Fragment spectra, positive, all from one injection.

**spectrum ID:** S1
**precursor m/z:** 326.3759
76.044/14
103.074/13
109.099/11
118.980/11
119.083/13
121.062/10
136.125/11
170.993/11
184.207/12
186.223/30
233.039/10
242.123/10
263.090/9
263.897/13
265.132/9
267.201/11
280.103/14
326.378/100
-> Best ion formula, uncertain: C22H48N+. This scan alone may not settle the call. It comes off at 7.9 min.

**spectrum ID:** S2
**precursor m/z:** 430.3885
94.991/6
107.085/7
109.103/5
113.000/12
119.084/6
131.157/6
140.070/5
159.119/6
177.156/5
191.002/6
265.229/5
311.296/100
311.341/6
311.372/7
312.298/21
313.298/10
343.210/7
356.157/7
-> Best ion formula, uncertain: C25H52NO4+. (p = 0.86). It comes off at 7.9 min.

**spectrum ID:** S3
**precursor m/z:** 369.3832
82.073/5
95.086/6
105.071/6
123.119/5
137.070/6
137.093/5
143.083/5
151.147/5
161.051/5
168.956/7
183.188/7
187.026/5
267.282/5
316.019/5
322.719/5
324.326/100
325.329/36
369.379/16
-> Precursor loses C2H7N to 324.326. Main product ions: 324.326 C21H42NO+, 151.147 C11H19+, 95.086 C7H11+. Likely formula C23H48N2O ([M+H]+, ion C23H49N2O+). (p = 0.81). It comes off at 8.3 min.
Structure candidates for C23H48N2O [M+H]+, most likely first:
  Stearamidopropyl dimethylamine, CCCCCCCCCCCCCCCCCC(=O)NCCCN(C)C 0.46
  N-[3-(dimethylamino)propyl]-16-methylheptadecanamide, CC(C)CCCCCCCCCCCCCCC(=O)NCCCN(C)C 0.11
  N-[1-(dimethylamino)propan-2-yl]octadecanamide, CCCCCCCCCCCCCCCCCC(=O)NC(C)CN(C)C 0.06
  not listed 0.37

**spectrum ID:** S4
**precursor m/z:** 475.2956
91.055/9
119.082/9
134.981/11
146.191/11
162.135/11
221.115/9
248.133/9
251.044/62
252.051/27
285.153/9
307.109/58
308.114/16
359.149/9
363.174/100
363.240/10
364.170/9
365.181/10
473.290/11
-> Best ion formula, uncertain: C28H44O4P+. This scan alone may not settle the call. It comes off at 8.7 min.

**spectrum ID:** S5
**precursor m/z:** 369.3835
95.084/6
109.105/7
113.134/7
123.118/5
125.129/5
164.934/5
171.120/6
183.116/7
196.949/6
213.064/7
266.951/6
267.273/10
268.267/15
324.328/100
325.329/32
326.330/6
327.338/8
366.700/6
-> Precursor loses C2H7N to 324.328. Main product ions: 327.338 C20H43N2O+, 324.328 C21H42NO+. Likely formula C23H48N2O ([M+H]+, ion C23H49N2O+). (p = 0.77). It comes off at 8.9 min.
Structure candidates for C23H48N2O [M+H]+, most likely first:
  Stearamidopropyl dimethylamine, CCCCCCCCCCCCCCCCCC(=O)NCCCN(C)C 0.46
  N-[3-(dimethylamino)propyl]-16-methylheptadecanamide, CC(C)CCCCCCCCCCCCCCC(=O)NCCCN(C)C 0.12
  N-[1-(dimethylamino)propan-2-yl]octadecanamide, CCCCCCCCCCCCCCCCCC(=O)NC(C)CN(C)C 0.04
  not listed 0.38

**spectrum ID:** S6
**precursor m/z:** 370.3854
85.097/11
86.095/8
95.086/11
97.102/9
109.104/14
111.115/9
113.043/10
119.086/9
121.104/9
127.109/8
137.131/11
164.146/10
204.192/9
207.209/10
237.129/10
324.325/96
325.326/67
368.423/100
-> Best ion formula, uncertain: C23H49N2O+. What was isolated is the M+1 isotope of that ion. It comes off at 9.4 min.

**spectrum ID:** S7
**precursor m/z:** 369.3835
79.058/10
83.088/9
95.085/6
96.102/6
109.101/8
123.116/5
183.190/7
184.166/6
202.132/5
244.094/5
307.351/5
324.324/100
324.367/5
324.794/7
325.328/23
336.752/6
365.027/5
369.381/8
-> Likely formula C23H48N2O ([M+H]+, ion C23H49N2O+). (p = 0.79). It comes off at 9.4 min.
Structure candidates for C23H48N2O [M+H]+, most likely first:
  Stearamidopropyl dimethylamine, CCCCCCCCCCCCCCCCCC(=O)NCCCN(C)C 0.46
  N-[3-(dimethylamino)propyl]-16-methylheptadecanamide, CC(C)CCCCCCCCCCCCCCC(=O)NCCCN(C)C 0.17
  N-[1-(dimethylamino)propan-2-yl]octadecanamide, CCCCCCCCCCCCCCCCCC(=O)NC(C)CN(C)C 0.05
  not listed 0.32

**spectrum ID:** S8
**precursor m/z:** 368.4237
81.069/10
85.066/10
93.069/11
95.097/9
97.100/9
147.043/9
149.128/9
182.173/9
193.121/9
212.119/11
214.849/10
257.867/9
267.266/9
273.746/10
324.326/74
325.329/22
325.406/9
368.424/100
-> Best ion formula, uncertain: C25H54N+. This scan alone may not settle the call. It comes off at 9.4 min.

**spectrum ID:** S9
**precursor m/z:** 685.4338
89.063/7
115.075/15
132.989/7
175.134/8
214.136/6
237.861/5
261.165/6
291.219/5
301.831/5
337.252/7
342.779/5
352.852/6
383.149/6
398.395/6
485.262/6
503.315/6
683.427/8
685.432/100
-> The ion is C42H63NaO4P+. This ion alone may not settle the call. It comes off at 9.4 min.

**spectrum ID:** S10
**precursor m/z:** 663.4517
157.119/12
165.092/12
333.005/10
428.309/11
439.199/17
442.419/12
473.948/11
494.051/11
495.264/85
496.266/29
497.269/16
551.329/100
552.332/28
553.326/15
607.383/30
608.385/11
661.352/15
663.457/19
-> Fragment formulas: 551.329 C34H48O4P+, 495.264 C30H40O4P+. Tentatively Tris(2,4-di-tert-butylphenyl)phosphate, CC(C)(C)c1ccc(OP(=O)(Oc2ccc(C(C)(C)C)cc2C(C)(C)C)Oc2ccc(C(C)(C)C)cc2C(C)(C)C)c(C(C)(C)C)c1 or a related isomer (C42H63O4P, [M+H]+). It comes off at 9.5 min.

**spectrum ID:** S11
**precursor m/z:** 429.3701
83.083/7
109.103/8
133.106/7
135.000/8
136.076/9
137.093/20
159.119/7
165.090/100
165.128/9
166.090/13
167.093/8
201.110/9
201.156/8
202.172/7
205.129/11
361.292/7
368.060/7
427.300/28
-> Best ion formula, uncertain: C29H49O2+. This scan alone may not settle the call. It comes off at 9.5 min.

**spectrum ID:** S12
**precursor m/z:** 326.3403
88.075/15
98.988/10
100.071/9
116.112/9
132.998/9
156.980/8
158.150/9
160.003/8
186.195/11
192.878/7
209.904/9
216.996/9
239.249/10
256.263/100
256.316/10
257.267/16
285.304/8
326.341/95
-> Fragment formulas: 256.263 C16H34NO+, 88.075 C4H10NO+. [M+H]+ of C21H43NO; probably amylamine-C16:0, CCCCCCCCCCCCCCCC(=O)NCCCCC or a near isomer. (p = 0.75). It comes off at 9.6 min.

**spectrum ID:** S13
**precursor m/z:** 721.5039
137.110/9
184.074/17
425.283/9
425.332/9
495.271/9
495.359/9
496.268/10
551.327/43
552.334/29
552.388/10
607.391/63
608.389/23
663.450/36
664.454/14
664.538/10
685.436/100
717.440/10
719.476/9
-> Best ion formula, uncertain: C44H70N2O4P+. This ion alone may not settle the call. (p = 0.75). It comes off at 9.7 min.

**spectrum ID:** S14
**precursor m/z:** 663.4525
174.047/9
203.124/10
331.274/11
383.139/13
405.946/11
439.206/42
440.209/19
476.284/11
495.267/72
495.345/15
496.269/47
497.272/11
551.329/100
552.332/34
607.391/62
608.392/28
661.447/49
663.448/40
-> Precursor loses C4H8 to 607.391. [M+H]+ of C42H63O4P; probably Tris(2,4-di-tert-butylphenyl)phosphate, CC(C)(C)c1ccc(OP(=O)(Oc2ccc(C(C)(C)C)cc2C(C)(C)C)Oc2ccc(C(C)(C)C)cc2C(C)(C)C)c(C(C)(C)C)c1 or a near isomer. This scan alone may not settle the call. (p = 0.70). It comes off at 10.0 min.
Structure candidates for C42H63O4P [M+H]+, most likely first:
  Tris(2,4-di-tert-butylphenyl)phosphate, CC(C)(C)c1ccc(OP(=O)(Oc2ccc(C(C)(C)C)cc2C(C)(C)C)Oc2ccc(C(C)(C)C)cc2C(C)(C)C)c(C(C)(C)C)c1 0.19
  tris(2,6-ditert-butylphenyl) phosphate, CC(C)(C)c1cccc(C(C)(C)C)c1OP(=O)(Oc1c(C(C)(C)C)cccc1C(C)(C)C)Oc1c(C(C)(C)C)cccc1C(C)(C)C 0.03
  not listed 0.78

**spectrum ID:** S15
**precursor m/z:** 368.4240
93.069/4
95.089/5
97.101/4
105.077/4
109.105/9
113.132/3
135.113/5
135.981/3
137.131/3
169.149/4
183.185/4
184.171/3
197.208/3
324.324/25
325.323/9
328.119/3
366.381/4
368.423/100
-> Best ion formula, uncertain: C25H54N+. This scan alone may not settle the call. It comes off at 10.1 min.

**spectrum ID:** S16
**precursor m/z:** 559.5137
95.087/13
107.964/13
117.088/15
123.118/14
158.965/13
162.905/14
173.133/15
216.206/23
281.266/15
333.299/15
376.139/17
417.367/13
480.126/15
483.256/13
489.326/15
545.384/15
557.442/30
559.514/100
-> Best ion formula, uncertain: C34H68N2NaO2+. This ion alone may not settle the call. It comes off at 10.6 min.

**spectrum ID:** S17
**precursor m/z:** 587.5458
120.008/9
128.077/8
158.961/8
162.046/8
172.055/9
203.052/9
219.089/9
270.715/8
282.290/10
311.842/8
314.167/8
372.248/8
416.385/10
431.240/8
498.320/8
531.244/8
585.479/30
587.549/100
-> Best ion formula, uncertain: C36H72N2NaO2+. This ion alone may not settle the call. It comes off at 10.7 min.

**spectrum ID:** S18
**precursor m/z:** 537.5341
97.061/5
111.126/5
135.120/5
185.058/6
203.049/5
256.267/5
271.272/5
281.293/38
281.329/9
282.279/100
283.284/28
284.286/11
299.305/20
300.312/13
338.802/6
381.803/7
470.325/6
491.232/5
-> Likely formula C34H68N2O2 ([M+H]+, ion C34H69N2O2+). This scan alone may not settle the call. (p = 0.77). It comes off at 10.8 min.
Structure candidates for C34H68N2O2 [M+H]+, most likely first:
  N-[2-(hexadecanoylamino)ethyl]hexadecanamide, CCCCCCCCCCCCCCCC(=O)NCCNC(=O)CCCCCCCCCCCCCCC 0.28
  2-hexyl-N-[2-(2-hexyldecanoylamino)ethyl]decanamide, CCCCCCCCC(CCCCCC)C(=O)NCCNC(=O)C(CCCCCC)CCCCCCCC 0.03
  not listed 0.69

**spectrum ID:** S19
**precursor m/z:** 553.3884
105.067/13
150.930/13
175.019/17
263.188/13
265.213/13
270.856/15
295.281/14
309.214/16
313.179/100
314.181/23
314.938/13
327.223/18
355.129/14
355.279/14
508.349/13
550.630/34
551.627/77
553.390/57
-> Best ion formula, uncertain: C33H54NaO5+. This scan alone may not settle the call. Some main peaks are unassigned, so the spectrum may be mixed. It comes off at 11.0 min.

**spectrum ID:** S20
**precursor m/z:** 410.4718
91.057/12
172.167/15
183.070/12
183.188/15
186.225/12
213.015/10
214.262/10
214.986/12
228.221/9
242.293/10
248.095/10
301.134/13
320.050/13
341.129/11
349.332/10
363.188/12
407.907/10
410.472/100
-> Best ion formula, uncertain: C28H60N+. Some main peaks are unassigned, so the spectrum may be mixed. It comes off at 11.0 min.

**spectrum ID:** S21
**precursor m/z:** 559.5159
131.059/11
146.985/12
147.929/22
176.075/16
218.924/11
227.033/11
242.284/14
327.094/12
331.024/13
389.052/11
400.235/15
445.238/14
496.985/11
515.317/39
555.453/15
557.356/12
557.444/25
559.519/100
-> Best ion formula, uncertain: C34H68N2NaO2+. This ion alone may not settle the call. Some main peaks are unassigned, so the spectrum may be mixed. It comes off at 11.2 min.

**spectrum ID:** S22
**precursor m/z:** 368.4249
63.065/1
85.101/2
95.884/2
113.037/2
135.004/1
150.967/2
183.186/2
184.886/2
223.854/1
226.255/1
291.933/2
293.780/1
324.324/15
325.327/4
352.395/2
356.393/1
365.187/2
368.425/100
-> Best ion formula, uncertain: C25H54N+. This scan alone may not settle the call. It comes off at 11.4 min.

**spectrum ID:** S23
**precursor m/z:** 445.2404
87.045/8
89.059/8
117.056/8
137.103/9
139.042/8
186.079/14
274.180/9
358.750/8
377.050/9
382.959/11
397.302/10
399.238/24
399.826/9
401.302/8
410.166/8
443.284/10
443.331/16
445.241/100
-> Fragments with one fitting formula: 89.059 C4H9O2+, 87.045 C4H7O2+. Possible markers: 89.059 (polyethylene glycol unit). It comes off at 13.0 min.

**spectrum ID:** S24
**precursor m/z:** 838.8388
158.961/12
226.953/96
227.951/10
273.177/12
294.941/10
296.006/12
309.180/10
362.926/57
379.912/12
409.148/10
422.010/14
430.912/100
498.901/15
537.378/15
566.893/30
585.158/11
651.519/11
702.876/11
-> Reads as salt cluster ion (C12H12O24Na13+). This scan alone may not settle the call. (p = 0.70). It comes off at 13.2 min.

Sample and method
Species: Mus musculus
MS platform: maXis
Sex: female
Extract: methanol-water (1:1)
Health: healthy
Method: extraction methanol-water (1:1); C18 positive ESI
Genotype: specific pathogen free
Title: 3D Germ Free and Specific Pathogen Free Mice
Keywords: mouse
